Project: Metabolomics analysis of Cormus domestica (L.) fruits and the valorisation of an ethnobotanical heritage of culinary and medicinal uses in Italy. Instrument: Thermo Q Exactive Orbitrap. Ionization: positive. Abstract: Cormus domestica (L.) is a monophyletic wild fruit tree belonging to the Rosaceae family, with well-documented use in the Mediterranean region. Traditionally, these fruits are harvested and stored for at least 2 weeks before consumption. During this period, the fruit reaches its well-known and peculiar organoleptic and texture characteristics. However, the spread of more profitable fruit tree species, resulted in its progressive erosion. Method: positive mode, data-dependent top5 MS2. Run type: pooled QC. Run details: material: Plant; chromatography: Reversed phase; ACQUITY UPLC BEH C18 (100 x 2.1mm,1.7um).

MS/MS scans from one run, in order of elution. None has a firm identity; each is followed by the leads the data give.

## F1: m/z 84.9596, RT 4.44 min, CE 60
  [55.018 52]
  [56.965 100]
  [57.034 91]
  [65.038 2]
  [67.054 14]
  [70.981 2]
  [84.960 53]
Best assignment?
Precursor loses CO to 56.965. No confident formula. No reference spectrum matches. The spectrum may be mixed.

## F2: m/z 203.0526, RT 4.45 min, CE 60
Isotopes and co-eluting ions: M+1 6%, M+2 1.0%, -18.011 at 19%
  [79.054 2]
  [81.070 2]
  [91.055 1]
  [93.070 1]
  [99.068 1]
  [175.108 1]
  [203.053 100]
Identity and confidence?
Best ion formula, uncertain: C6H12NaO6+. Another ion of the same compound would help confirm this.

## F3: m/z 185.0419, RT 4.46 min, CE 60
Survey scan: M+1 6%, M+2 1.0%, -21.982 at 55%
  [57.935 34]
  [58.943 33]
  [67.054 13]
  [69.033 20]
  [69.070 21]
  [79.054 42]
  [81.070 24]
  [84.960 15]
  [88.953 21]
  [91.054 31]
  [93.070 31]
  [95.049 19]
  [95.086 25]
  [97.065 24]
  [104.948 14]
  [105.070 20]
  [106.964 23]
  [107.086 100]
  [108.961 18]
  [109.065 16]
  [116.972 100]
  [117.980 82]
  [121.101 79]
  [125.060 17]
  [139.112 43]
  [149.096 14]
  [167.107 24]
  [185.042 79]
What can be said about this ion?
Best ion formula, uncertain: C6H10NaO5+. Much of the strong signal is not assigned to this ion.

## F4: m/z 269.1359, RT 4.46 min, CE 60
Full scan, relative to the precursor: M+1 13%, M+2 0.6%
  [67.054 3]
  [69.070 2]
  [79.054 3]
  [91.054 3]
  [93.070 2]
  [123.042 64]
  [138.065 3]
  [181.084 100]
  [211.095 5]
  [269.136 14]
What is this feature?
Best ion formula, uncertain: C12H22NaO5+. (p = 0.67).
Peak assignments: 123.042: C5H8NaO2+; 181.084: C8H14NaO3+ loss of C4H8O2; 211.095: C9H16NaO4+ loss of C3H6O; 269.136: C12H22NaO5+ (precursor)

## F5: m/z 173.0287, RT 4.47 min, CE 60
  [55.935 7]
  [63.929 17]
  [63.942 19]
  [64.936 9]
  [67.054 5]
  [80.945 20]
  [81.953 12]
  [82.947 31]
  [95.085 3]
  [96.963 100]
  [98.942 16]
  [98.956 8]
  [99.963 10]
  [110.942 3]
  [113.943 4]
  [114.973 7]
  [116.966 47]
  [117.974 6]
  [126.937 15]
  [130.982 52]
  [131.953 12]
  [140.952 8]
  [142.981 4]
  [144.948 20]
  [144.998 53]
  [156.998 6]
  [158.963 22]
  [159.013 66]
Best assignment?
Reads as inorganic or metal-containing ion. (p = 0.80) The spectrum may be mixed.

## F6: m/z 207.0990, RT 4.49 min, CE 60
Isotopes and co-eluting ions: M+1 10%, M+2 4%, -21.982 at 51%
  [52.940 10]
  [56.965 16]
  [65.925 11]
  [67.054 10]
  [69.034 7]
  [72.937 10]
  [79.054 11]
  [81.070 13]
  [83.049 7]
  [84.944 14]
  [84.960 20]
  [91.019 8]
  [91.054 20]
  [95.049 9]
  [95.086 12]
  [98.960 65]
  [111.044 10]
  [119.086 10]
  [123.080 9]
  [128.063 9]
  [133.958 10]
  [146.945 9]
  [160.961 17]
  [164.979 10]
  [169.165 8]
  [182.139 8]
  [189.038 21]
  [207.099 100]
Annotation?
Best ion formula, uncertain: C10H16NaO3+. Much of the strong signal is not assigned to this ion.

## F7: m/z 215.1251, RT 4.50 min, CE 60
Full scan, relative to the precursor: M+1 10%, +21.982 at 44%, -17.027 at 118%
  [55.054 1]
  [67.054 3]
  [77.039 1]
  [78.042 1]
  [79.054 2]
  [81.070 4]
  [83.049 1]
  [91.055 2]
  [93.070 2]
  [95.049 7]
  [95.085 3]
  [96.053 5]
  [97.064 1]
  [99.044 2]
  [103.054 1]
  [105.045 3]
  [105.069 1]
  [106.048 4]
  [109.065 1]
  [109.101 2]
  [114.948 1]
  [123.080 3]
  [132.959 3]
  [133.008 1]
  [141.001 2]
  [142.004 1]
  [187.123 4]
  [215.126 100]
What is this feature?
Low-mass fragments fit 105.045 C6H5N2+. No confident formula. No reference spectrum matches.

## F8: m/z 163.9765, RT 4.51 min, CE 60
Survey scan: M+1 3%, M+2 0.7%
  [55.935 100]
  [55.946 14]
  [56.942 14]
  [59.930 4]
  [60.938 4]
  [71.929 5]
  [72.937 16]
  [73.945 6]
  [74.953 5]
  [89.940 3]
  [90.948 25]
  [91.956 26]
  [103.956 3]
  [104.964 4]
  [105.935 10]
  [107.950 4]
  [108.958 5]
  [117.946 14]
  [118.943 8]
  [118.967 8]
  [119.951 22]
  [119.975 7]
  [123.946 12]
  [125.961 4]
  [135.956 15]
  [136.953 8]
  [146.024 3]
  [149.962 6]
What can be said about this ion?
Reads as inorganic or metal-containing ion. (p = 0.80)

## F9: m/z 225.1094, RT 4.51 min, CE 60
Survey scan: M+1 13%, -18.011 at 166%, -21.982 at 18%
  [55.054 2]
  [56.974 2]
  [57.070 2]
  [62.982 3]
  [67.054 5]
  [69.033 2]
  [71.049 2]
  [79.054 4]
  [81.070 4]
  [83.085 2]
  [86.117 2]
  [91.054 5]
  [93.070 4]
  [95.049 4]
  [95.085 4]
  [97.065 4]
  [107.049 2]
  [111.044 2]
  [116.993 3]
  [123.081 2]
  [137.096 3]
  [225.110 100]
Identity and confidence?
C10H18NaO4+; most likely C10H18O4 as [M+Na]+. No structure assigned. This scan alone may not settle the call. (p = 0.88).
Peak assignments: 55.054: C4H7+; 57.070: C4H9+; 67.054: C5H7+; 69.033: C4H5O+; 71.049: C4H7O+; 79.054: C6H7+; 81.070: C6H9+; 83.085: C6H11+; 91.054: C7H7+; 93.070: C7H9+; 95.049: C6H7O+; 95.085: C7H11+; 97.065: C6H9O+; 107.049: C7H7O+; 111.044: C6H7O2+; 123.081: C8H11O+; 137.096: C9H13O+ loss of CH5NaO3; 225.110: C10H18NaO4+ (precursor)

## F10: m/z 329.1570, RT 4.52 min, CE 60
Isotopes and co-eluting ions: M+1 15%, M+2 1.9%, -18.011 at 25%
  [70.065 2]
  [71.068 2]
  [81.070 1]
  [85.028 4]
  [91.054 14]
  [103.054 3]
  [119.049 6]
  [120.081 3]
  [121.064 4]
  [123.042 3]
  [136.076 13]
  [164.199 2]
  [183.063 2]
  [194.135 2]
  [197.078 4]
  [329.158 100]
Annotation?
Low-mass fragments fit 136.076 C8H10NO+, 121.064 C8H9O+, 120.081 C8H10N+, 103.054 C8H7+, 91.054 C7H7+, 85.028 C4H5O2+, 81.070 C6H9+, 70.065 C4H8N+. Possible markers: 136.076 (tyrosine immonium), 120.081 (phenylalanine immonium), 91.054 (benzyl or tropylium). No confident formula. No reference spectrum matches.

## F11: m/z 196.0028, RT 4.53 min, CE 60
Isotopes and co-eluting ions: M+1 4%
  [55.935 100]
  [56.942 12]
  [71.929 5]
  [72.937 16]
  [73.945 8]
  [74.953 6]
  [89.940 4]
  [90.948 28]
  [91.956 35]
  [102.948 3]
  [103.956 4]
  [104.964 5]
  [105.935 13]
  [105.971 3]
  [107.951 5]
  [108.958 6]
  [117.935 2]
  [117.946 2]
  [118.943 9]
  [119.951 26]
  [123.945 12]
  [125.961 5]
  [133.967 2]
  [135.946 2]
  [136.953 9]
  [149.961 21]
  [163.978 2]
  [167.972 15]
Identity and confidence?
Reads as inorganic or metal-containing ion. (p = 0.80)

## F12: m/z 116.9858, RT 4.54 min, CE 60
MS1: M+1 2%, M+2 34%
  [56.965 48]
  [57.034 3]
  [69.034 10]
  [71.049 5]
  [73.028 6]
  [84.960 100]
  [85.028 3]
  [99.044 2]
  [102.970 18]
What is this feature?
Reads as inorganic or metal-containing ion. (p = 0.80)

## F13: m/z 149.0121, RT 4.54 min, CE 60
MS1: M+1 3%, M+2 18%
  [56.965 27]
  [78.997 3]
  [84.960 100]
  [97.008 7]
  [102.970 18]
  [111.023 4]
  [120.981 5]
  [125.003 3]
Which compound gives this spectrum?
Likely calcium adduct ion: CaC3H9O4+. (p = 0.72)

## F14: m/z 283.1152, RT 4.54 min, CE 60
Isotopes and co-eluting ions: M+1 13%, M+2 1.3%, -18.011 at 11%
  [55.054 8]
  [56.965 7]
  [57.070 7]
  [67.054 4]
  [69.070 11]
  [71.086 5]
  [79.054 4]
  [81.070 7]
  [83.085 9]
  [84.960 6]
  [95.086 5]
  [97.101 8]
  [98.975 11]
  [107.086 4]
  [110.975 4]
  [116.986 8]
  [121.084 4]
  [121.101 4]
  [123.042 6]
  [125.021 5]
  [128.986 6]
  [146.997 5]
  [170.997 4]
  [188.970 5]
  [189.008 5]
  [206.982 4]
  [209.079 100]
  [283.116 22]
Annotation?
C12H20NaO6+; most likely C12H20O6 as [M+Na]+. No structure assigned. (p = 0.84).
Peak assignments: 55.054: C4H7+; 57.070: C4H9+; 67.054: C5H7+; 69.070: C5H9+; 71.086: C5H11+; 81.070: C6H9+; 83.085: C6H11+; 95.086: C7H11+; 97.101: C7H13+; 107.086: C8H11+; 123.042: C5H8NaO2+; 125.021: C4H6NaO3+; 209.079: C9H14NaO4+ loss of C3H6O2; 283.116: C12H20NaO6+ (precursor)

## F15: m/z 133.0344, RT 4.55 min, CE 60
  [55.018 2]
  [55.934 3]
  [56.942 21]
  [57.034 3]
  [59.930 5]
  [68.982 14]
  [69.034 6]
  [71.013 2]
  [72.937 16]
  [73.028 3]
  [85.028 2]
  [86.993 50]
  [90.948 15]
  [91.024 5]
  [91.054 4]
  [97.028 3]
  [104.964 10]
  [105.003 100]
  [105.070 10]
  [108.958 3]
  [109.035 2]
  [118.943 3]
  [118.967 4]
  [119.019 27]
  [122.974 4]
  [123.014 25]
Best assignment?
Likely magnesium adduct ion: MgC3H9O4+. (p = 0.97) The spectrum may be mixed.

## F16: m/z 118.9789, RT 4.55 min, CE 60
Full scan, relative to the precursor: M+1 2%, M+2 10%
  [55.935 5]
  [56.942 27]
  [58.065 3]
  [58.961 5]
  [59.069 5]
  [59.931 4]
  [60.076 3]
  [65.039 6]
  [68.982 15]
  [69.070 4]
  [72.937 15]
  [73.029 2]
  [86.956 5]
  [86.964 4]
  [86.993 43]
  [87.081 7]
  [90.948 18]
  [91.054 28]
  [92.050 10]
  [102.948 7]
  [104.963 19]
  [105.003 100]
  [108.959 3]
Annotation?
Precursor loses C2H4 to 90.948, C2H6O to 72.937. No confident formula. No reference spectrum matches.

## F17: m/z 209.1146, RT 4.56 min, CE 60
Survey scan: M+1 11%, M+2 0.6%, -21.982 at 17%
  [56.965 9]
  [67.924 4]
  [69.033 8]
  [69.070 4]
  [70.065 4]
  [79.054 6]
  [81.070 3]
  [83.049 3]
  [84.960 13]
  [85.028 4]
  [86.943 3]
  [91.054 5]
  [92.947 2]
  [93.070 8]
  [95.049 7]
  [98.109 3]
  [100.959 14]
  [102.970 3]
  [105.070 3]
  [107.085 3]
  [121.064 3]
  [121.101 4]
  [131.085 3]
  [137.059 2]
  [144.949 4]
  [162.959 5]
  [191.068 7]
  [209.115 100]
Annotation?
Low-mass fragments fit 85.028 C4H5O2+, 83.049 C5H7O+, 81.070 C6H9+, 70.065 C4H8N+, 69.070 C5H9+, 69.033 C4H5O+. Possible markers: 70.065 (proline immonium). No confident formula. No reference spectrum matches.

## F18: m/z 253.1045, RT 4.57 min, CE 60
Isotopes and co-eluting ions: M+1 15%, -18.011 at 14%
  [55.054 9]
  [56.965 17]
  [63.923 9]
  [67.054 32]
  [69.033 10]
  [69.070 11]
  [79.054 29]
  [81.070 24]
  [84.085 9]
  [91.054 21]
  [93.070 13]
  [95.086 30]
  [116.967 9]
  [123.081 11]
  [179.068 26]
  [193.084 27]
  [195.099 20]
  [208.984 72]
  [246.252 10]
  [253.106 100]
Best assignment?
C11H18NaO5+; most likely C11H18O5 as [M+Na]+. No structure assigned. (p = 0.81).
Peak assignments: 55.054: C4H7+; 67.054: C5H7+; 69.033: C4H5O+; 69.070: C5H9+; 79.054: C6H7+; 81.070: C6H9+; 91.054: C7H7+; 93.070: C7H9+; 95.086: C7H11+; 123.081: C8H11O+; 179.068: C8H12NaO3+ loss of C3H6O2; 193.084: C9H14NaO3+ loss of C2H4O2; 195.099: C9H16NaO3+ loss of C2H2O2; 253.106: C11H18NaO5+ (precursor)

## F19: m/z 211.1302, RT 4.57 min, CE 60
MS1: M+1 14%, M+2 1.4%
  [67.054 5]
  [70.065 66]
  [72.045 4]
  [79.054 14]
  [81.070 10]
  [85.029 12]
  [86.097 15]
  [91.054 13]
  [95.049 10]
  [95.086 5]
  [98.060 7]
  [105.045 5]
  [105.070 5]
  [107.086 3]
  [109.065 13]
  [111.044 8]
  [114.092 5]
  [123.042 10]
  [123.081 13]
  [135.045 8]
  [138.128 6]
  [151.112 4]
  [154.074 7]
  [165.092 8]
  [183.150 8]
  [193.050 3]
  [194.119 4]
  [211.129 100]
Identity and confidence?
Low-mass fragments fit 86.097 C5H12N+. Possible markers: 86.097 (leucine or isoleucine immonium). No confident formula. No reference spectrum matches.
